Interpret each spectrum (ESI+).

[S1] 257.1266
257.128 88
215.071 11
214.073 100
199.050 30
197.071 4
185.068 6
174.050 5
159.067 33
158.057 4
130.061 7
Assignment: Tentative composition C15H17N2O2+. RT 2.1 min.
Assigned peaks: 257.128 C15H17N2O2+ (precursor); 199.050 C11H7N2O2+; 197.071 C12H9N2O+

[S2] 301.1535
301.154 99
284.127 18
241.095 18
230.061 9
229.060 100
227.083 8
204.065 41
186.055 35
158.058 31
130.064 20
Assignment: Tentative composition C17H21N2O3+. RT 2.5 min.
Assigned peaks: 301.154 C17H21N2O3+ (precursor); 284.127 C17H18NO3+; 241.095 C14H13N2O2+; 229.060 C12H9N2O3+; 227.083 C13H11N2O2+; 204.065 C11H10NO3+; 186.055 C11H8NO2+; 158.058 C10H8NO+; 130.064 C9H8N+

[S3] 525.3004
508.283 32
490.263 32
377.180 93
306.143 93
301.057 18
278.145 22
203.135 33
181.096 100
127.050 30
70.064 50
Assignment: Composition C30H41N2O6+; not identified further. A better scan would help confirm this. RT 2.6 min.
Assigned peaks: 490.263 C30H36NO5+; 181.096 C9H13N2O2+; 127.050 C5H7N2O2+; 70.064 C4H8N+

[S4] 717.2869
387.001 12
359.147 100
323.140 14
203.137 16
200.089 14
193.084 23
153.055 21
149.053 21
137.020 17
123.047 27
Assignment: Tentative composition C40H45O12+. A better scan would help confirm this. RT 2.8 min.
Assigned peaks: 323.140 C24H19O+; 193.084 C11H13O3+; 153.055 C8H9O3+

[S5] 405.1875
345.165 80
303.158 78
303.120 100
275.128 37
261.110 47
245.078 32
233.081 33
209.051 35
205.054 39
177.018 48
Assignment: Likely formula C22H28O7 ([M+H]+, ion C22H29O7+). Likely class: Benzopyrans. A better scan would help confirm this. RT 3.4 min.
Assigned peaks: 303.158 C18H23O4+; 303.120 C17H19O5+; 275.128 C16H19O4+; 261.110 C15H17O4+; 245.078 C14H13O4+; 233.081 C13H13O4+; 177.018 C9H5O4+

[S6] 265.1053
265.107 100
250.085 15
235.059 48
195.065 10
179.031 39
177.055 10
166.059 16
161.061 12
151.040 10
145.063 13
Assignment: [M+H]+ of C14H16O5; probably 4,7,8-trimethoxy-3,5-dimethylchromen-2-one, COc1cc(C)c2c(OC)c(C)c(=O)oc2c1OC or a near isomer. RT 3.4 min.
Ranked candidates for C14H16O5 [M+H]+: 0.47 4,7,8-trimethoxy-3,5-dimethylchromen-2-one, COc1cc(C)c2c(OC)c(C)c(=O)oc2c1OC; 0.07 4,6,7-trimethoxy-3,5-dimethylcoumarin, COc1cc2oc(=O)c(C)c(OC)c2c(C)c1OC; 0.46 not listed
Assigned peaks: 265.107 C14H17O5+ (precursor); 235.059 C12H11O5+; 195.065 C10H11O4+; 177.055 C10H9O3+; 161.061 C10H9O2+; 151.040 C8H7O3+; 145.063 C10H9O+

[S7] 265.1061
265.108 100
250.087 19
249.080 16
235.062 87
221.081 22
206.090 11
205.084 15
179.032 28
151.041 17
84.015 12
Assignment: [M+H]+ of C14H16O5; probably 4,7,8-trimethoxy-3,5-dimethylchromen-2-one, COc1cc(C)c2c(OC)c(C)c(=O)oc2c1OC or a near isomer. Likely class: Coumarins and derivatives. RT 3.4 min.
Ranked candidates for C14H16O5 [M+H]+: 0.43 4,7,8-trimethoxy-3,5-dimethylchromen-2-one, COc1cc(C)c2c(OC)c(C)c(=O)oc2c1OC; 0.12 4,6,7-trimethoxy-3,5-dimethylcoumarin, COc1cc2oc(=O)c(C)c(OC)c2c(C)c1OC; 0.45 not listed
Assigned peaks: 265.108 C14H17O5+ (precursor); 235.062 C12H11O5+; 221.081 C12H13O4+; 205.084 C12H13O3+

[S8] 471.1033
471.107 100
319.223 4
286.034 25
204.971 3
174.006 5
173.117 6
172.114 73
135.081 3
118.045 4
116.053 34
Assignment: Probably not a sample metabolite as such: aluminium adduct ion, AlC17H25O12Na+. RT 5.3 min.

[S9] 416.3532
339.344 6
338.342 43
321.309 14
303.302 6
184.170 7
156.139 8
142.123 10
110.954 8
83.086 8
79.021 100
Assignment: Tentative composition C27H46NO2+. Much of the strong signal is not assigned to this ion. RT 5.3 min.

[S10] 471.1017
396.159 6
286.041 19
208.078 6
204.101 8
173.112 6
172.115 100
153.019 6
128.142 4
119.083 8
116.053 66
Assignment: Probably not a sample metabolite as such: aluminium adduct ion, AlC17H25O12Na+. RT 6.1 min.

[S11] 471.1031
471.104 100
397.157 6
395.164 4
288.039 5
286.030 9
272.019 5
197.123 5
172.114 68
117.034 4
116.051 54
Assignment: Probably not a sample metabolite as such: aluminium adduct ion, AlC17H25O12Na+. RT 6.4 min.

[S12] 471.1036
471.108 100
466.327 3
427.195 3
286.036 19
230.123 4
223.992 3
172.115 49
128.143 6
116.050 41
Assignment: Probably not a sample metabolite as such: aluminium adduct ion, AlC17H25O12Na+. RT 6.4 min.

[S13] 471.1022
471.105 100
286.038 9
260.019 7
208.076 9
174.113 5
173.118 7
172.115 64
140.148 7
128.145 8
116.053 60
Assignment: Probably not a sample metabolite as such: aluminium adduct ion, AlC17H25O12Na+. RT 7.5 min.

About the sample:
Mass spectrometer: Maxis II HD Bruker q-TOF
Preparation in this study: Pooled pure compounds per plate column, analysed by LC-ESI-MS/MS on a Maxis II HD Bruker q-TOF in positive mode with one LC method.
Study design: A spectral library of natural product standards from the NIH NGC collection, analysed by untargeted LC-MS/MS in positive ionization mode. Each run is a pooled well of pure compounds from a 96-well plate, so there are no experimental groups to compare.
Sample metadata: run type: standard; material: 2-(2-acetyl-3-hydroxy-5-methoxyphenyl)acetic acid
Data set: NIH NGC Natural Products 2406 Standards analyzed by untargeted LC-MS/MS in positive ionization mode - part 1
